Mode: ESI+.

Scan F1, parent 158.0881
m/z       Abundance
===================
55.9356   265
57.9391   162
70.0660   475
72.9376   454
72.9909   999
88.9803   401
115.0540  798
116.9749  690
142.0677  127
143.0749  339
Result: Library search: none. No confident formula. RT 1525 s.

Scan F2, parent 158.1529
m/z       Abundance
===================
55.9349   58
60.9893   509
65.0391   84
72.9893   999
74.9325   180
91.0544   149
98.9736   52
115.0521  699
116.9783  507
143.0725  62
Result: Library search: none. No confident formula. RT 1508 s.

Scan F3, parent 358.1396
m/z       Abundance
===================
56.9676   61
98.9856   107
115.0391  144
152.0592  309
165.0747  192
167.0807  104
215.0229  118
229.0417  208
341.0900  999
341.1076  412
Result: Composition C21H21NNaO3+; not identified further. Another ion of the same compound would help confirm this. RT 1534 s.

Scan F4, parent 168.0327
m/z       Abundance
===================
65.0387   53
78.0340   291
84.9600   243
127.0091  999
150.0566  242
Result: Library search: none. No confident formula. By mass alone: 78.0340 C5H4N+, 65.0387 C5H5+. RT 1544 s.

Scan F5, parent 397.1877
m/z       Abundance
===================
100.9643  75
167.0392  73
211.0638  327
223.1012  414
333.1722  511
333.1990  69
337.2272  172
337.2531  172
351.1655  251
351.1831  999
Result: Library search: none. No confident formula. Precursor loses CH2O2 to 351.1831, CH2O2 + H2O to 333.1722. RT 1533 s.

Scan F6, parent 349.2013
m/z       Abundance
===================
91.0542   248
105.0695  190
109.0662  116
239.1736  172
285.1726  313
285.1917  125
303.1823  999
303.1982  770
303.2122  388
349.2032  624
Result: Composition C20H29O5+; not identified further. This scan alone may not settle the call. RT 1529 s.

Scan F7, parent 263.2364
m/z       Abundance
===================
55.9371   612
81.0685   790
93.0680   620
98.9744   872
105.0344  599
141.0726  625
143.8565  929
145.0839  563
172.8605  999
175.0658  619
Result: Best ion formula, uncertain: C18H31O+. Possibly formed in the source. Much of the strong signal is not assigned to this ion. RT 1562 s.

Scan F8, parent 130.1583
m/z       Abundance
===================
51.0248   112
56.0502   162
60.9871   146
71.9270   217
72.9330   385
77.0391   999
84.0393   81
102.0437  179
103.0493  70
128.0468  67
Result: Best ion formula, uncertain: C8H20N+. The call may need more than this one scan. Much of the strong signal is not assigned to this ion. RT 1526 s.

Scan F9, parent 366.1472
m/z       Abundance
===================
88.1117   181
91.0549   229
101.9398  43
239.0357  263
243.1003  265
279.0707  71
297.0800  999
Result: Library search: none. Tentative formulas, best first: C17H24N3O4S+ (94% of fragment height). By mass alone: 91.0549 C7H7+, 88.1117 C5H14N+. Commonly read as 91.0549 (benzyl or tropylium), though other structures fit. RT 1535 s.

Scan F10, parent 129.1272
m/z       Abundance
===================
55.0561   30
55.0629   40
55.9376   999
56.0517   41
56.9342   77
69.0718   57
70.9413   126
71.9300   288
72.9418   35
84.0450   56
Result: Likely formula C8H16O ([M+H]+, ion C8H17O+). Much of the strong signal is not assigned to this ion. RT 1521 s.

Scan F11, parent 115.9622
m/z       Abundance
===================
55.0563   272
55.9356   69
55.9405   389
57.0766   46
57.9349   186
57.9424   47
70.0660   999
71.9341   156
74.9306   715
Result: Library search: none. No confident formula. Precursor loses C2H4O2 to 55.9405. RT 1523 s.

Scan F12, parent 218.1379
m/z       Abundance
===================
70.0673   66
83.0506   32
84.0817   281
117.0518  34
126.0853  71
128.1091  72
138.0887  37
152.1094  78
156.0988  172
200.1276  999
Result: Best ion formula, uncertain: C10H20NO4+. Another ion of the same compound would help confirm this. RT 1510 s.
Peak assignments: 200.1276 = C10H18NO3+ loss of H2O; 84.0817 = C5H10N+

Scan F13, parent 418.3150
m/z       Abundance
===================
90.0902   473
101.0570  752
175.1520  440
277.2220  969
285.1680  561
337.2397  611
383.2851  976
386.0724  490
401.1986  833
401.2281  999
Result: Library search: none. No confident formula. RT 1530 s.

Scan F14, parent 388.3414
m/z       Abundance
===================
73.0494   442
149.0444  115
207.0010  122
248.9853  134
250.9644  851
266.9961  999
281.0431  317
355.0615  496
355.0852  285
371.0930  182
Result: Best ion formula, uncertain: C22H46NO4+. The call may need more than this one scan. Much of the strong signal is not assigned to this ion. RT 1507 s.

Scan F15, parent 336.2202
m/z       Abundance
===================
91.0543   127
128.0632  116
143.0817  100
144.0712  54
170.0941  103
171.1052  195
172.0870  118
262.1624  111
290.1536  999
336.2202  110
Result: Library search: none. Tentative formulas, best first: C16H34NO4S+ (66% of fragment height). By mass alone: 91.0543 C7H7+. RT 1534 s.

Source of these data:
Source given for the study: vinegar
Instrument: Agilent 5977B,  TripleTOF5600
Material: commercial vinegar
Title: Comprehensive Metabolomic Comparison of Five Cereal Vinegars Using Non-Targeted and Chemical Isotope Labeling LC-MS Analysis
Tags: GC-MS, LC-MS
